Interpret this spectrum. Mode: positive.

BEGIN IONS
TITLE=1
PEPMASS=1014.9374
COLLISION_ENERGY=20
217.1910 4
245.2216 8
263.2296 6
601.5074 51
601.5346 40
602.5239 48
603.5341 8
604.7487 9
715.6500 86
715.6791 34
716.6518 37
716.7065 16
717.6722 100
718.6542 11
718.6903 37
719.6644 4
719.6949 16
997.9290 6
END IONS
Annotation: The ion is C65H124NO6+. Likely class: Glycerolipids. A better scan would help confirm this. Estimated probability 0.97. Eluted at 11.5 min.
Fragment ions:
601.5074: C38H67NO4+•
602.5239: C39H70O4+•
603.5341: C39H71O4+
715.6500: C46H85NO4+•
715.6791: C44H91O6+
717.6722: C47H89O4+

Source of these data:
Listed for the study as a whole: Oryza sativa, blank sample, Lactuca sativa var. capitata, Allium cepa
Acquired on: Waters Xevo G2 Q-Tof
Sample: cultivar: Koshihikari; tissue: caryopsis; organism: Oryza sativa
Title: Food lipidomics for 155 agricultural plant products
